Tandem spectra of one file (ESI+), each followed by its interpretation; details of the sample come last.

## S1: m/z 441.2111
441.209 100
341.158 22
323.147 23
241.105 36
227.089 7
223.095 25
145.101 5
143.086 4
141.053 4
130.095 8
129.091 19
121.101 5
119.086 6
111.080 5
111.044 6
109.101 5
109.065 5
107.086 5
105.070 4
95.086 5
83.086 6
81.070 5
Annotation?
Ion C20H34NaO9+, likely [M+Na]+ of C20H34O9; structure open. Another ion of the same compound would help confirm this. Retention time: 533 s.

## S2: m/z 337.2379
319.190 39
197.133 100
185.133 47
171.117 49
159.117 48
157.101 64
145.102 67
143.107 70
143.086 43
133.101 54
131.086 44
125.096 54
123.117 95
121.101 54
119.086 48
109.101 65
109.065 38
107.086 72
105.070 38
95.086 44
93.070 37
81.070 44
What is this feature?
The ion is C20H33O4+. Retention time: 532 s.

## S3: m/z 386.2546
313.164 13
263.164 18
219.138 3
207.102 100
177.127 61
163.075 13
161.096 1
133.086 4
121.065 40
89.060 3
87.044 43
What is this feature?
[M+NH4]+ of C20H32O6, probably Cc1cc(CCC(=O)OCCOCCOCCO)cc(C(C)(C)C)c1O. Likely class: Benzene and substituted derivatives. Retention time: 527 s.
Structure candidates for C20H32O6 [M+NH4]+, most likely first: Cc1cc(CCC(=O)OCCOCCOCCO)cc(C(C)(C)C)c1O (80%); none of these (20%)

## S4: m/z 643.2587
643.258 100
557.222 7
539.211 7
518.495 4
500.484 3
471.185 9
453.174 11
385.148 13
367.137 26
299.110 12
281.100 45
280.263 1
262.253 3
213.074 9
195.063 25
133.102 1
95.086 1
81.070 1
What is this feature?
[M+Na]+ of C28H44O15, probably CC(O)CC(=O)OC(C)CC(=O)OC(C)CC(=O)OC(C)CC(=O)OC(C)CC(=O)OC(C)CC(=O)OC(C)CC(=O)O. Likely class: Carboxylic acids and derivatives. Retention time: 530 s.
Structure candidates for C28H44O15 [M+Na]+, most likely first: CC(O)CC(=O)OC(C)CC(=O)OC(C)CC(=O)OC(C)CC(=O)OC(C)CC(=O)OC(C)CC(=O)OC(C)CC(=O)O (79%); none of these (21%)

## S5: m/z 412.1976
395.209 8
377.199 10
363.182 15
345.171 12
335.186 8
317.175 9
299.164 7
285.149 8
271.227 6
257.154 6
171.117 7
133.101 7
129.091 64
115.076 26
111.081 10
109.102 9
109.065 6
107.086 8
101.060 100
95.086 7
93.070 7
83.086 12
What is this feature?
Best ion formula, uncertain: C20H30NO8+. Another ion of the same compound would help confirm this. Retention time: 538 s.

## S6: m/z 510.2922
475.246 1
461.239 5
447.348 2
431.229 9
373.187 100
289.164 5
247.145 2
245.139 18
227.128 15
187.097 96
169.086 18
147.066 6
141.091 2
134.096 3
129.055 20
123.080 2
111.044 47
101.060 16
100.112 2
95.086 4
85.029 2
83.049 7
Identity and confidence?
Ion C23H44NO11+, likely [M+NH4]+ of C23H40O11; structure open. Likely class: Carboxylic acids and derivatives. Retention time: 533 s.

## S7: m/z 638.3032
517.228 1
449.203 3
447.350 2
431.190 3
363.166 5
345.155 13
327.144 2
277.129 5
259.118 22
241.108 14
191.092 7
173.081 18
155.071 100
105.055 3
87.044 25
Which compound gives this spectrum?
[M+NH4]+ of C28H44O15, probably CC(O)CC(=O)OC(C)CC(=O)OC(C)CC(=O)OC(C)CC(=O)OC(C)CC(=O)OC(C)CC(=O)OC(C)CC(=O)O. Likely class: Carboxylic acids and derivatives. Retention time: 529 s.
Structure candidates for C28H44O15 [M+NH4]+, most likely first: CC(O)CC(=O)OC(C)CC(=O)OC(C)CC(=O)OC(C)CC(=O)OC(C)CC(=O)OC(C)CC(=O)OC(C)CC(=O)O (75%); none of these (25%)

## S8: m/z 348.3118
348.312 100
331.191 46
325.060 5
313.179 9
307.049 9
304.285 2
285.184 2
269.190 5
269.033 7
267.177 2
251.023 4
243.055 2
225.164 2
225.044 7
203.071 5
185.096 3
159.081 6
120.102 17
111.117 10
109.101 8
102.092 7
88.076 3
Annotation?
Ion C19H42NO4+, likely [M]+ of C19H42NO4; structure open. Retention time: 537 s.

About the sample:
Source given for the study: environmental samples
Mass spectrometer: Q Exactive
Extract: solid-phase extraction (PPL)
Material: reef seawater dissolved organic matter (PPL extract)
Setting: coral reef, Moorea
Dataset: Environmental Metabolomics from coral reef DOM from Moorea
